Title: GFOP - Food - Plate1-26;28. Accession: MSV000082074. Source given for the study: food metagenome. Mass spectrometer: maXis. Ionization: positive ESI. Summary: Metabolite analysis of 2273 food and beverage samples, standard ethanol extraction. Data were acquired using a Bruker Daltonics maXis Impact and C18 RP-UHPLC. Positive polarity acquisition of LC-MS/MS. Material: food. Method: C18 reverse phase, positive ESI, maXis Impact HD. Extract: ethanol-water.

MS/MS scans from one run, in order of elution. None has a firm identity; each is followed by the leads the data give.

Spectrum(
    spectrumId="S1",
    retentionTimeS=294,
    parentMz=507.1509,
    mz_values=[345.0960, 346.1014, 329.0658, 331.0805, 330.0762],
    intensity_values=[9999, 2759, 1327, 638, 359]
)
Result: [M+H]+ of C24H26O12; a weak lead is COc1cc(-c2cc(=O)c3c(O)cc(OC4OC(CO)C(O)C(O)C4O)cc3o2)cc(OC)c1OC or something close to it. Likely class: Flavonoids.
Assigned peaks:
- m/z 345.0960 C18H17O7+
- m/z 331.0805 C17H15O7+
- m/z 329.0658 C17H13O7+

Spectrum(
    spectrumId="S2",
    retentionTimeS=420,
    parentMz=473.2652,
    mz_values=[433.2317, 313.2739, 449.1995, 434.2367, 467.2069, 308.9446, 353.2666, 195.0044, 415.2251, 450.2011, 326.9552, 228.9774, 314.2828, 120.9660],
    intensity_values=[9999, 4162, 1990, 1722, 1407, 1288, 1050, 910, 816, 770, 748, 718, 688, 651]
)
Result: Best ion formula, uncertain: C22H43NaO7P+. Another ion of the same compound would help confirm this.
Assigned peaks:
- m/z 433.2317 C19H39NaO7P+
- m/z 353.2666 C19H38NaO4+
- m/z 313.2739 C19H37O3+

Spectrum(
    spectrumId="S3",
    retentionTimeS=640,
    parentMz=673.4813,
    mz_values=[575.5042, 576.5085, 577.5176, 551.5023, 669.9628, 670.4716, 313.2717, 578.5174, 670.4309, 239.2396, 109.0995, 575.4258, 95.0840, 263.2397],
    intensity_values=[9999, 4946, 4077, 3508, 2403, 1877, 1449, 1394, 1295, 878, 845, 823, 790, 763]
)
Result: Likely formula C37H69O8P ([M+H]+, ion C37H70O8P+). Likely class: Glycerophospholipids. This scan alone may not settle the call.
Assigned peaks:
- m/z 577.5176 C37H69O4+
- m/z 575.5042 C37H67O4+
- m/z 551.5023 C35H67O4+

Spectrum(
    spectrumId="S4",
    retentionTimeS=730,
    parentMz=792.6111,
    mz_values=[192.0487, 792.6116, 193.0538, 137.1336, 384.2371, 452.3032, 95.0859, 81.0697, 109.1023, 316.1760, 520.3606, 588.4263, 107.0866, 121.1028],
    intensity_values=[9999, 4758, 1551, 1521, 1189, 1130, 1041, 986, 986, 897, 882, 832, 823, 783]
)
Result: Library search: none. Formula: undetermined. Fragments with one fitting formula: 95.0859 C7H11+, 81.0697 C6H9+.
